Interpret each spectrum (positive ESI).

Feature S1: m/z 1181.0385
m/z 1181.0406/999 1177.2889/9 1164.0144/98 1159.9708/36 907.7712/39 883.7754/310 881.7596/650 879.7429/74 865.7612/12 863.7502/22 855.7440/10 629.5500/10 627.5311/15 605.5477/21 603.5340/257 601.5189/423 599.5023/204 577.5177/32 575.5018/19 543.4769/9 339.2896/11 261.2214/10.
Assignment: Tentative composition C75H138NO8+. Likely class: Glycerolipids. Elutes at 11.2 min.
Annotated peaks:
  879.7429 C57H99O6+
  881.7596 C57H101O6+
  883.7754 C57H103O6+
  1164.0144 C75H135O8+
  1181.0406 C75H138NO8+ (precursor)

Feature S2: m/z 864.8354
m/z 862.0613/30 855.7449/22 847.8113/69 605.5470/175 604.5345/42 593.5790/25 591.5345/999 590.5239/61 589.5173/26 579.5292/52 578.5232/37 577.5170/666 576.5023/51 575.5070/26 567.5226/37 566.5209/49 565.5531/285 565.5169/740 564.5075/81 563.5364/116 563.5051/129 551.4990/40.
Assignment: Ion formula C55H110NO5+; adduct and structure open. This scan alone may not settle the call. Elutes at 11.2 min.

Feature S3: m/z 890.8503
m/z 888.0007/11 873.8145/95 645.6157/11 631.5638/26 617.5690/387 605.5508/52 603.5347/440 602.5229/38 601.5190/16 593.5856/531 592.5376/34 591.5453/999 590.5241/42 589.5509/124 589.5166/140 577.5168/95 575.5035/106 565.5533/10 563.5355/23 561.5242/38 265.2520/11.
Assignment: Ion formula C57H112NO5+; adduct and structure open. This scan alone may not settle the call. Elutes at 11.2 min.

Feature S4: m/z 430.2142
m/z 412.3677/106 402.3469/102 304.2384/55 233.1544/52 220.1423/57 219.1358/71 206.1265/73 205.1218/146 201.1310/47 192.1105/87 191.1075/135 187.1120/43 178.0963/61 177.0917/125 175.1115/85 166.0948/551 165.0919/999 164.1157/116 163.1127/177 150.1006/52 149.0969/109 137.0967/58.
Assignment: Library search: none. No confident formula. By mass alone: 163.1127 C11H15O+, 149.0969 C10H13O+, 137.0967 C9H13O+. Elutes at 11.2 min.

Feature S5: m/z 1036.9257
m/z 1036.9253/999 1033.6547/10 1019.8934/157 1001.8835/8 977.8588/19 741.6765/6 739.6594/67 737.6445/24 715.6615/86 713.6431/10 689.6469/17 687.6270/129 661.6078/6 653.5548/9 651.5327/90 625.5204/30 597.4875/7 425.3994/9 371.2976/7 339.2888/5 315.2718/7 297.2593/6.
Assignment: Ion formula C67H122NO6+; adduct and structure open. Likely class: Glycerolipids. Elutes at 11.2 min.
Annotated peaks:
  371.2976 C25H39O2+
  425.3994 C27H53O3+
  597.4875 C39H65O4+
  625.5204 C41H69O4+
  651.5327 C43H71O4+
  653.5548 C43H73O4+
  687.6270 C45H83O4+
  689.6469 C45H85O4+
  713.6431 C47H85O4+
  715.6615 C47H87O4+
  737.6445 C49H85O4+
  739.6594 C49H87O4+
  977.8588 C64H113O6+
  1036.9253 C67H122NO6+ (precursor)

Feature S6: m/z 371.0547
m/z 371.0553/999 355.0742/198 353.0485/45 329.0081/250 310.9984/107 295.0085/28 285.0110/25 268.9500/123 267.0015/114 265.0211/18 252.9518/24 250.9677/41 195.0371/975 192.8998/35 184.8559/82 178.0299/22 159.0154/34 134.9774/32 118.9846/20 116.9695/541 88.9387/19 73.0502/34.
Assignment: Likely metal adduct ion. Elutes at 11.3 min.

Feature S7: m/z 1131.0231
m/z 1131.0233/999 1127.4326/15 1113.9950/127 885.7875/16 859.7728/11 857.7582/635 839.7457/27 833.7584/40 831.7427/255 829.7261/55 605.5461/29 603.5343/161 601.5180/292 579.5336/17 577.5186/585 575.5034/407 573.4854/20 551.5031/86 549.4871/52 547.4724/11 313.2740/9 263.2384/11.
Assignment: C71H136NO8+; most likely C71H132O8 as [M+NH4]+. No structure assigned. Elutes at 11.3 min.

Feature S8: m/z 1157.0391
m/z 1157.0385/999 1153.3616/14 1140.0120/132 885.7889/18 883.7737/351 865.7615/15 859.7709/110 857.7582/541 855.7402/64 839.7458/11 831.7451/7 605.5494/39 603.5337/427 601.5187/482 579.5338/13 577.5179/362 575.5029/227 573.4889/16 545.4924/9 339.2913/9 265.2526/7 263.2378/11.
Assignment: C73H138NO8+; most likely C73H134O8 as [M+NH4]+. No structure assigned. Elutes at 11.3 min.

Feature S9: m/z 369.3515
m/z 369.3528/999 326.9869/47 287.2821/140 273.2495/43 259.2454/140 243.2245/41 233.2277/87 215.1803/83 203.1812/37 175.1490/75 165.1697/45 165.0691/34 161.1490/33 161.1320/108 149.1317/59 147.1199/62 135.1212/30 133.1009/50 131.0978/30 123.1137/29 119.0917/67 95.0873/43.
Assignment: Tentative composition C27H45+. Elutes at 11.3 min.

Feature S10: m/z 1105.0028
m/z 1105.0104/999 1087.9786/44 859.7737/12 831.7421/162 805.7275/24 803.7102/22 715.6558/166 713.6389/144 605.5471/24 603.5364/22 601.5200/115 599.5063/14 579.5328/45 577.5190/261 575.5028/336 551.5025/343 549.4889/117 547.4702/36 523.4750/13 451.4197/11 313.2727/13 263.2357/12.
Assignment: Ion formula C69H134NO8+; adduct and structure open. Elutes at 11.3 min.

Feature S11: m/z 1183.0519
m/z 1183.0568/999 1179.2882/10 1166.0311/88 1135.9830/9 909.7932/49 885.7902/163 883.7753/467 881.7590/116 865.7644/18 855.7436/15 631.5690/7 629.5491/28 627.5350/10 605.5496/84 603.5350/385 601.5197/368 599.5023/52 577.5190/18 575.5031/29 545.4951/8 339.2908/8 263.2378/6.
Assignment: C75H140NO8+; most likely C75H136O8 as [M+NH4]+. No structure assigned. Elutes at 11.3 min.

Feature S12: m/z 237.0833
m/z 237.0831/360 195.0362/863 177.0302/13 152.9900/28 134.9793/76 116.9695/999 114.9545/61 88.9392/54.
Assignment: Reads as calcium adduct ion (CaC8H21O3S+). Elutes at 11.3 min.

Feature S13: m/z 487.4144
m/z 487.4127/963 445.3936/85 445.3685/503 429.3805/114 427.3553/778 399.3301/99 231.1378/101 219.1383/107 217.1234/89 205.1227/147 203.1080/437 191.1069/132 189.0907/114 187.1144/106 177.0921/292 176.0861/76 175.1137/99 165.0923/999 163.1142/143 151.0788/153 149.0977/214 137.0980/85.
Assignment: Tentative composition C32H55O3+. Elutes at 11.3 min.
Possible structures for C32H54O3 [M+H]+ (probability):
  C=CCOCc1c(O)c(C)c(C)c2c1CCC(C)(CCCC(C)CCCC(C)CCCC(C)C)O2, p=0.21
  Cc1c(C)c2c(c(C)c1OCC1CO1)CCC(C)(CCCC(C)CCCC(C)CCCC(C)C)O2, p=0.19
  Cc1c(C)c2c(c(C)c1O)CC(CC1CO1)C(C)(CCCC(C)CCCC(C)CCCC(C)C)O2, p=0.08
  Cc1c(C)c2c(c(C)c1O)CC(OC1CC1)C(C)(CCCC(C)CCCC(C)CCCC(C)C)O2, p=0.06
  not listed, p=0.46
Annotated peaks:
  165.0923 C10H13O2+
  177.0921 C11H13O2+
  189.0907 C12H13O2+
  191.1069 C12H15O2+
  203.1080 C13H15O2+
  205.1227 C13H17O2+
  217.1234 C14H17O2+
  219.1383 C14H19O2+
  231.1378 C15H19O2+
  445.3685 C29H49O3+
  487.4127 C32H55O3+ (precursor)

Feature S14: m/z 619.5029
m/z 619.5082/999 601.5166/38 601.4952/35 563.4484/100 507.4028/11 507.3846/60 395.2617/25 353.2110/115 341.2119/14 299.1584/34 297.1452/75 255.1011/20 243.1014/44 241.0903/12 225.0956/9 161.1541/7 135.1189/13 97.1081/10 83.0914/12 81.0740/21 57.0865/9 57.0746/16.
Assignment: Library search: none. Tentative formulas, best first: C35H72O6P+ 0.81. Top candidate: [M+H]+ of C35H71O6P. Assuming C35H72O6P+: fragments: 601.4952 C35H70O5P+, 563.4484 C31H64O6P+, 507.3846 C27H56O6P+, 353.2110 C16H34O6P+, 297.1452 C12H26O6P+, 161.1541 C9H21O2+. Precursor loses H2O to 601.4952. Elutes at 11.4 min.

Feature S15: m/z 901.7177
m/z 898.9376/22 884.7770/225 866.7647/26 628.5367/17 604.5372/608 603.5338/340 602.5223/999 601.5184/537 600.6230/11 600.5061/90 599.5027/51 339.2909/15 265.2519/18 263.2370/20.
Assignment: Tentative composition C57H98NaO6+. Another ion of the same compound would help confirm this. Elutes at 11.4 min.

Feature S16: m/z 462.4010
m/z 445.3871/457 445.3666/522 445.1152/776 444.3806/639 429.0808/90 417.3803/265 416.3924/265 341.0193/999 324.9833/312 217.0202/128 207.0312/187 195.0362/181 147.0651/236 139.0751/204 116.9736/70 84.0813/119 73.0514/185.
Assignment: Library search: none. No confident formula. Precursor loses CH3NO to 417.3803. By mass alone: 84.0813 C5H10N+. Elutes at 11.4 min.

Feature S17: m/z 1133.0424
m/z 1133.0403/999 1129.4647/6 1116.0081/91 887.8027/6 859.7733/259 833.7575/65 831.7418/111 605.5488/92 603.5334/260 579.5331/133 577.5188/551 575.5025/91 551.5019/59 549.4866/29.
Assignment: Ion formula C71H138NO8+; adduct and structure open. Elutes at 11.5 min.

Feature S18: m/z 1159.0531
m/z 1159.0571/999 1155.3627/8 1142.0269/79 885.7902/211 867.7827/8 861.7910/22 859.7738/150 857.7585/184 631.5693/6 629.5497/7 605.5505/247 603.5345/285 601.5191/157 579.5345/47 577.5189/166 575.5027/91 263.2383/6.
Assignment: Ion formula C73H140NO8+; adduct and structure open. Elutes at 11.5 min.

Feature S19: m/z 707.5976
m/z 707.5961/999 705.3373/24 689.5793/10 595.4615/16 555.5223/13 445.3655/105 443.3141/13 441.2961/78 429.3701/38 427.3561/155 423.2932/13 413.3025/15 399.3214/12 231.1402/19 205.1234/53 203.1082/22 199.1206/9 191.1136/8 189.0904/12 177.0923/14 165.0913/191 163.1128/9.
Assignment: Tentative composition C47H79O4+. Elutes at 11.6 min.
Annotated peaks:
  163.1128 C11H15O+
  165.0913 C10H13O2+
  177.0923 C11H13O2+
  189.0904 C12H13O2+
  203.1082 C13H15O2+
  205.1234 C13H17O2+
  423.2932 C28H39O3+
  427.3561 C29H47O2+
  443.3141 C28H43O4+
  707.5961 C47H79O4+ (precursor)

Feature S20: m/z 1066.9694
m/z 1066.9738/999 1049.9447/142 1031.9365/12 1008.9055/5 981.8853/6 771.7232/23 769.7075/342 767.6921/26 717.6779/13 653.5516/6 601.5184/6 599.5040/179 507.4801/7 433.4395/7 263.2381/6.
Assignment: Tentative composition C69H128NO6+. Elutes at 11.7 min.
Annotated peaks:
  599.5040 C39H67O4+
  767.6921 C51H91O4+
  769.7075 C51H93O4+
  771.7232 C51H95O4+
  1049.9447 C69H125O6+
  1066.9738 C69H128NO6+ (precursor)

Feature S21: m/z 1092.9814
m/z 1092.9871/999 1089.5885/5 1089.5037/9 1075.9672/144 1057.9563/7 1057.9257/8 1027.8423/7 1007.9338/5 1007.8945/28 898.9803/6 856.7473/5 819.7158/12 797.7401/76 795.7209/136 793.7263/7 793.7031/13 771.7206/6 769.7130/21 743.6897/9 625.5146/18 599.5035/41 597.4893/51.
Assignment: Tentative composition C71H130NO6+. Elutes at 11.8 min.
Annotated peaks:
  743.6897 C49H91O4+
  769.7130 C51H93O4+
  771.7206 C51H95O4+
  793.7263 C50H97O6+
  795.7209 C53H95O4+
  797.7401 C53H97O4+
  1007.8945 C65H117NO6+•
  1057.9563 C71H125O5+
  1075.9672 C71H127O6+
  1092.9871 C71H130NO6+ (precursor)

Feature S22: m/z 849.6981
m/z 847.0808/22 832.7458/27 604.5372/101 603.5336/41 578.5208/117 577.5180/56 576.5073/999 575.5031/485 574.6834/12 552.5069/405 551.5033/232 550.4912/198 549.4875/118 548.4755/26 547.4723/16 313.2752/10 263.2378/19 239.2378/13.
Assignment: Tentative composition C53H94NaO6+. Elutes at 11.8 min.

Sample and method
Species: Rattus norvegicus
Material: mammary gland fat pad
Method: QTOF positive mode
Dataset: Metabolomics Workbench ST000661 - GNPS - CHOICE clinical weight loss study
